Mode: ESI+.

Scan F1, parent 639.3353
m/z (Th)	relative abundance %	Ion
85.1009	2
95.0852	4
97.1007	2
109.1009	4	C8H13+
123.1165	2
151.0000	4
215.0160	6	C6H8NaO7+
257.0269	100	C8H10NaO8+
258.0302	10
267.2684	9	C18H35O+
383.3159	85	C23H43O4+
384.3193	25
385.3217	3
405.2972	16	C23H42NaO4+
406.3009	4
639.3350	52	precursor
ID: [M+Na]+ of C31H52O12; a weak lead is CCCCCCCCCCCCCCCCCC(=O)OCC(COC(=O)C(OC(C)=O)C(OC(C)=O)C(=O)O)OC(C)=O or something close to it. Estimated probability 0.63. It comes off at 9.5 min.
Ranked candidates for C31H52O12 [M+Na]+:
CCCCCCCCCCCCCCCCCC(=O)OCC(COC(=O)C(OC(C)=O)C(OC(C)=O)C(=O)O)OC(C)=O, p=63%
CCCCCCCCCCCCCCCCCC(=O)OCC(COC(C)=O)OC(=O)C(OC(C)=O)C(OC(C)=O)C(=O)O (in silico), p=3%
not listed, p=34%

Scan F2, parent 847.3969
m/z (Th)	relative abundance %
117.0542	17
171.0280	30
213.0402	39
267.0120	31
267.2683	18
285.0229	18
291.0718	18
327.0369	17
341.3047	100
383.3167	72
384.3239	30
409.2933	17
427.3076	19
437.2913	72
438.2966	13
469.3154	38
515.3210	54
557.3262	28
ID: Small ions: 117.0542 C5H9O3+. Formula: undetermined. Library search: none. It comes off at 9.1 min.

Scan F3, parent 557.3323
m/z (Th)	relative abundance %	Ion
85.1008	14	C6H13+
95.0854	20	C7H11+
97.1016	13	C7H13+
109.0285	14	C6H5O2+
109.1017	21	C8H13+
171.0284	64	C7H7O5+
189.0393	16	C7H9O6+
213.0394	17	C9H9O6+
223.0627	14
267.2690	31
341.3050	100	C21H41O3+
342.3087	28
355.0683	12
383.3170	42
409.2944	39	C24H41O5+ (C5H8O5 lost)
410.2990	13
437.2891	93	C25H41O6+ (C4H8O4 lost)
438.2933	25
ID: C29H49O10+; most likely C29H48O10 as [M+H]+. No structure assigned. Estimated probability 0.84. It comes off at 9.0 min.
Ranked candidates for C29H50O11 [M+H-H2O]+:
CCCCCCCCCCCCCCCCCC(=O)OCC(O)COC(=O)C(OC(C)=O)C(OC(C)=O)C(=O)O, p=8%
CCCCCCCCCCCCCCCCCC(=O)OCC(CO)OC(=O)C(OC(C)=O)C(OC(C)=O)C(=O)O, p=4%
not listed, p=88%

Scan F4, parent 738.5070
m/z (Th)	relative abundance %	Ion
184.0748	3
304.2634	56	C20H34NO+
305.2655	13
306.2791	100	C20H36NO+
307.2811	19
308.2896	3
335.2585	4	C21H35O3+
337.2737	20	C21H37O3+
338.2763	3
601.5229	11
ID: [M+H]+ of C41H72NO8P; a weak lead is CCC=CCC=CCC=CCCCCCCCC(=O)OCC(O)COP(=O)(O)OCCNC(=O)CCCCCCCC=CCC=CCCCCC or something close to it. Estimated probability 0.51. It comes off at 9.6 min.
Ranked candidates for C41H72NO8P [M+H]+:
CCC=CCC=CCC=CCCCCCCCC(=O)OCC(O)COP(=O)(O)OCCNC(=O)CCCCCCCC=CCC=CCCCCC, p=51%
not listed, p=49%

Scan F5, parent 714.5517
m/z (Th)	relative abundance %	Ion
109.0998	7
133.0982	5
209.0799	9	C11H13O4+
237.1078	4
250.2517	16	C17H32N+
254.2481	6	C16H32NO+
262.2528	100	C18H32N+
263.2546	17
264.2666	5
272.2598	8
280.2621	16	C18H34NO+
290.9565	5
516.4803	26
517.4785	12
534.4861	15	C34H64NO3+ (C6H12O6 lost)
535.4883	7
575.5002	9
599.5026	5	C39H67O4+ (CH9NO5 lost)
ID: Tentatively the lipid HexCer 34:2;O3 (C40H75NO9, [M+H]+). Estimated probability 0.51. It comes off at 9.9 min.

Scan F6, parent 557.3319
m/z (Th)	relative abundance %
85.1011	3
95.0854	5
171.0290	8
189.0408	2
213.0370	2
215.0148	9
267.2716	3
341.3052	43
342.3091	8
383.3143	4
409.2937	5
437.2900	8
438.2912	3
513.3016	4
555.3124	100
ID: Ion formula probably C29H49O10+. This scan alone may not settle the call. It comes off at 8.9 min.

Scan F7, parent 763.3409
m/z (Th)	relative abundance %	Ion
171.0288	38	C7H7O5+
184.0739	27
203.0541	20	C8H11O6+
213.0393	36	C9H9O6+
239.2372	36	C16H31O+
267.0135	40	C11H7O8+
299.0386	16	C12H11O9+
313.2748	76
314.2796	17
355.2831	43	C21H39O4+
399.2757	49
409.2592	100
410.2647	25
441.2852	53	C24H41O7+
469.2820	18
487.2896	66	C25H43O9+
488.2939	21
529.3005	31	C27H45O10+
ID: Ion formula probably C35H55O18+. Likely class: Carboxylic acids and derivatives. Estimated probability 0.88. It comes off at 8.6 min.

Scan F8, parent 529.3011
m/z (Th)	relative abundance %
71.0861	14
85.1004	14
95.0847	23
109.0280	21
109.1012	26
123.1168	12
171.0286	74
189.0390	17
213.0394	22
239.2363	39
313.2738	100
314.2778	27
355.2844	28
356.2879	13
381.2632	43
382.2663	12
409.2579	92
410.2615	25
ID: Small ions: 171.0286 C7H7O5+, 123.1168 C9H15+, 109.1012 C8H13+, 109.0280 C6H5O2+. Formula: undetermined. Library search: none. It comes off at 8.6 min.

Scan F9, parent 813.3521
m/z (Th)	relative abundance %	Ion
151.0000	65	C5H4NaO4+
184.0735	6
257.0266	30	C8H10NaO8+
341.3055	15	C21H41O3+
347.2916	12	C21H40NaO2+
383.3165	13
437.2901	32	C25H41O6+
438.2927	8
459.2717	62
460.2741	17
477.2826	57
478.2854	16
519.2927	39
520.2964	13
579.3142	92
580.3173	29
581.3198	7
813.3501	100	precursor
ID: [M+Na]+ of C37H58O18; a weak lead is CCCCCCCCCCCCCCCCCC(=O)OCC(COC(=O)C(OC(C)=O)C(OC(C)=O)C(=O)O)OC(=O)C(OC(C)=O)C(OC(C)=O)C(=O)O or something close to it. Estimated probability 0.56. It comes off at 8.9 min.
Ranked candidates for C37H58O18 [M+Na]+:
CCCCCCCCCCCCCCCCCC(=O)OCC(COC(=O)C(OC(C)=O)C(OC(C)=O)C(=O)O)OC(=O)C(OC(C)=O)C(OC(C)=O)C(=O)O, p=56%
not listed, p=44%

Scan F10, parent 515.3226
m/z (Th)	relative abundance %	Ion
71.0862	10	C5H11+
81.0702	10	C6H9+
85.1015	20	C6H13+
95.0853	14	C7H11+
97.1020	8	C7H13+
109.0997	17
123.1159	9	C9H15+
137.1303	13
171.0283	58	C7H7O5+
267.2719	15
285.2825	14
341.3049	100	C21H41O3+ (C6H6O6 lost)
342.3091	26
409.2946	15	C24H41O5+ (C3H6O4 lost)
427.3035	10	C24H43O6+ (C3H4O3 lost)
437.2903	36	C25H41O6+ (C2H6O3 lost)
438.2899	8
515.3257	21	precursor
ID: Ion formula probably C27H47O9+. Estimated probability 0.67. It comes off at 8.9 min.

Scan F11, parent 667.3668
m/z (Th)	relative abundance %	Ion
137.0588	2	C8H9O2+
184.8870	3
209.0773	2	C9H14NaO4+
283.2659	2
284.8126	1
309.1359	1
311.2949	16	C20H39O2+
312.2955	4
523.3256	7	C29H47O8+ (C4H9NaO4 lost)
524.3301	2
595.3467	31	C32H51O10+ (CH5NaO2 lost)
596.3494	9
597.3503	4
665.4000	2
665.4493	3
667.3674	100	precursor
ID: Ion formula probably C33H56NaO12+. The call may need more than this one scan. Estimated probability 0.55. It comes off at 10.0 min.
Ranked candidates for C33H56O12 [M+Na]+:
COC(=O)CCCCCCCC(=O)OCC(COC(=O)CCCCCCCC(=O)OC)OC(=O)CCCCCCCC(=O)OC (in silico), p=11%
not listed, p=89%

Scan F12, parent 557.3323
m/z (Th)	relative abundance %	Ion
85.1013	12	C6H13+
95.0854	21	C7H11+
97.1009	10	C7H13+
109.0282	18	C6H5O2+
109.1013	17	C8H13+
123.1165	11	C9H15+
171.0285	64	C7H7O5+
189.0399	17	C7H9O6+
213.0392	17	C9H9O6+
267.2682	29	C18H35O+
341.3054	100	C21H41O3+
342.3080	25
383.3149	36	C23H43O4+ (C6H6O6 lost)
384.3191	10
409.2947	45	C24H41O5+ (C5H8O5 lost)
410.2993	12
437.2897	98	C25H41O6+ (C4H8O4 lost)
438.2927	28
ID: C29H49O10+; most likely C29H48O10 as [M+H]+. No structure assigned. Estimated probability 0.85. It comes off at 9.2 min.
Ranked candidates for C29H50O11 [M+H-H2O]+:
CCCCCCCCCCCCCCCCCC(=O)OCC(O)COC(=O)C(OC(C)=O)C(OC(C)=O)C(=O)O, p=8%
CCCCCCCCCCCCCCCCCC(=O)OCC(CO)OC(=O)C(OC(C)=O)C(OC(C)=O)C(=O)O, p=4%
not listed, p=88%

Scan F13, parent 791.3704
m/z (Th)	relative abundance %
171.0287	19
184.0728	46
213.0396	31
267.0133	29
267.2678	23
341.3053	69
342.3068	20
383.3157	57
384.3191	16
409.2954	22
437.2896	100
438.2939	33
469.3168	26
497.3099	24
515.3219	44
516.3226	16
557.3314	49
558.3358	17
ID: Small ions: 171.0287 C7H7O5+. Formula: undetermined. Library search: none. It comes off at 8.9 min.

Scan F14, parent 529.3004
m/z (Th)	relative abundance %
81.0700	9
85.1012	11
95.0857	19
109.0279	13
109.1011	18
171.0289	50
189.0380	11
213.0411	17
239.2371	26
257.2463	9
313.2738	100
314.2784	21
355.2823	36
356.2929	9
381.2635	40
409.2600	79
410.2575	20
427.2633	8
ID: Small ions: 171.0289 C7H7O5+, 109.1011 C8H13+, 109.0279 C6H5O2+, 95.0857 C7H11+, 85.1012 C6H13+, 81.0700 C6H9+. Formula: undetermined. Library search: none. It comes off at 8.6 min.

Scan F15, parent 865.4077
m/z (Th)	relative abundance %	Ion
117.0546	38	C5H9O3+
159.0660	52
171.0287	56	C7H7O5+
189.0391	14	C7H9O6+
213.0387	60	C9H9O6+
231.0502	17	C9H11O7+
245.0646	12	C10H13O7+
267.2693	20
291.0681	26
341.3048	100	C21H41O3+
342.3086	42
383.3156	99	C23H43O4+
384.3178	20
437.2896	66	C25H41O6+
438.2950	13
515.3191	17	C27H47O9+
557.3303	43	C29H49O10+
558.3337	18
ID: Ion formula probably C40H65O20+. Estimated probability 0.53. It comes off at 9.0 min.

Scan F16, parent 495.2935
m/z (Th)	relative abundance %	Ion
123.0407	1
184.0712	3
257.0599	1
407.2000	1
423.2731	19	C24H39O6+ (CH5NaO2 lost)
424.2764	4
435.2656	1
493.2294	1
493.3015	1
495.2935	100	precursor
ID: Ion formula probably C25H44NaO8+. Estimated probability 0.70. It comes off at 9.4 min.

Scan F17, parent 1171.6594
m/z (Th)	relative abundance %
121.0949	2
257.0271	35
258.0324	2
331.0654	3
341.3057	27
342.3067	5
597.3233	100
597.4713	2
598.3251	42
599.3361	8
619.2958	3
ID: Ion formula C58H100NaO22+; adduct and structure open. Another ion of the same compound would help confirm this. Much of the strong signal is not assigned to this ion. It comes off at 9.0 min.

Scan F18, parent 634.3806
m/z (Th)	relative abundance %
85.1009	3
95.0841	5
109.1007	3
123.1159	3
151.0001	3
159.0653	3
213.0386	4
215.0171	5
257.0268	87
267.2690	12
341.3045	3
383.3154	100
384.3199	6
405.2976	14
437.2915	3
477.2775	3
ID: C31H56NO12+; most likely C31H52O12 as [M+NH4]+. No structure assigned. It comes off at 9.5 min.

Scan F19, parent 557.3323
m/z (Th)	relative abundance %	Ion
85.1009	9	C6H13+
95.0854	11	C7H11+
109.0282	13	C6H5O2+
109.1009	13	C8H13+
123.1166	9	C9H15+
171.0285	49	C7H7O5+
189.0383	11	C7H9O6+
213.0389	15	C9H9O6+
215.0159	8
267.2693	22
341.3053	100	C21H41O3+
342.3087	25
383.3156	31	C23H43O4+ (C6H6O6 lost)
409.2941	33	C24H41O5+ (C5H8O5 lost)
437.2903	67	C25H41O6+ (C4H8O4 lost)
438.2924	18
555.3134	99
557.3250	10	precursor
ID: C29H49O10+; most likely C29H48O10 as [M+H]+. No structure assigned. Estimated probability 0.85. It comes off at 8.9 min.
Ranked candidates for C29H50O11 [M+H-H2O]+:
CCCCCCCCCCCCCCCCCC(=O)OCC(O)COC(=O)C(OC(C)=O)C(OC(C)=O)C(=O)O, p=8%
CCCCCCCCCCCCCCCCCC(=O)OCC(CO)OC(=O)C(OC(C)=O)C(OC(C)=O)C(=O)O, p=4%
not listed, p=88%

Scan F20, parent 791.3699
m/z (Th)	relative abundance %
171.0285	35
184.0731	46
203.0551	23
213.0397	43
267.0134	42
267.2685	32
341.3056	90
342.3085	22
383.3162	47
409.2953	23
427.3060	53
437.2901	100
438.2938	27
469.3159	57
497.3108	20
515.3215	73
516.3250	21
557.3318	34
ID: Small ions: 171.0285 C7H7O5+. Formula: undetermined. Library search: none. It comes off at 9.1 min.

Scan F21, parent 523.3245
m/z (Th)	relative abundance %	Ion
184.0737	1
257.0649	1
379.2800	1
451.3020	16	C24H44NaO6+ (C3H4O2 lost)
452.3056	4
453.3109	1
523.3241	100	precursor
ID: C27H48NaO8+; most likely C27H48O8 as [M+Na]+. No structure assigned. Estimated probability 0.77. It comes off at 9.9 min.

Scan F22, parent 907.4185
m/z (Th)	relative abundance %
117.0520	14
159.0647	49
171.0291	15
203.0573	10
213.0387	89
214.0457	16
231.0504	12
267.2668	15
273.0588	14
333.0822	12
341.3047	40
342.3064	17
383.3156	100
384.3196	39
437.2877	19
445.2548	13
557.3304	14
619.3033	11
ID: Small ions: 171.0291 C7H7O5+, 159.0647 C7H11O4+. Formula: undetermined. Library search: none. It comes off at 9.3 min.

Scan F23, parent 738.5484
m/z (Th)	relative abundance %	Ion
81.0712	1
120.9643	1
137.1322	1	C10H17+
184.0745	1	C12H10NO+
205.0413	1
304.2633	4	C20H34NO+
305.2721	1
306.2785	10	C20H36NO+
307.2838	3
320.2503	2	C24H32+•
337.2809	1
597.4918	6
598.4871	2
619.4680	4
620.4733	2
718.4615	1
735.5012	1
738.5500	100	precursor
ID: C40H77NNaO9+; most likely C40H77NO9 as [M+Na]+. No structure assigned. Another ion of the same compound would help confirm this. Estimated probability 0.72. It comes off at 10.1 min.

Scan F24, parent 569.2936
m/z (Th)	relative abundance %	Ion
71.0842	2
85.0985	2
95.0852	5	C7H11+
97.1006	2
109.1019	4
123.1175	4
215.0135	4
239.2375	6
257.0262	61	C8H10NaO8+
257.2461	9	C16H33O2+
258.0301	6
258.2508	3
259.0334	3
313.2738	100	C19H37O3+
314.2773	25
331.0661	2
335.2580	3
569.2925	15	precursor
ID: Ion formula probably C27H46NaO11+. Estimated probability 0.54. It comes off at 8.5 min.
Ranked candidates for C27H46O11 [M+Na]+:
CCCCCCCCCCCCCCCC(=O)OCC(O)COC(=O)C(OC(C)=O)C(OC(C)=O)C(=O)O, p=33%
CCCCCCCCCCCCCCCC(=O)OCC(CO)OC(=O)C(OC(C)=O)C(OC(C)=O)C(=O)O, p=7%
not listed, p=60%

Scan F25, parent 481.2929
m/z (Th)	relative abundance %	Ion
355.2251	51	C23H31O3+ (C5H11NaO2 lost)
356.2297	15
479.2958	5
481.2928	100	precursor
ID: C28H42NaO5+; most likely C28H42O5 as [M+Na]+. No structure assigned. This scan alone may not settle the call. Estimated probability 0.78. It comes off at 8.5 min.
Ranked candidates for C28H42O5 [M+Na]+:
Chaxine B, CC(C)C(C)C=CC(C)C1CCC2C(=CC(=O)OC3(C)CCC(O)CC3=O)C(=O)CCC21C, p=30%
CC(C)C(C)C=CC(C)C1CCC2C(=CC(=O)OC3CCC(C)(O)C(=O)C3)C(=O)CCC21C, p=3%
not listed, p=67%

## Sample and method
Source given for the study: food metagenome
MS platform: maXis
Study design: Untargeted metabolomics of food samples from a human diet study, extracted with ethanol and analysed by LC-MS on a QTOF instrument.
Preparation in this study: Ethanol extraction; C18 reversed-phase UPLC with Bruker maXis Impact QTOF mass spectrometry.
Sample: material: food; method: C18 RP-UPLC, Bruker maXis Impact QTOF; extract: ethanol
Data set: ONR - Human Diet - QTOF
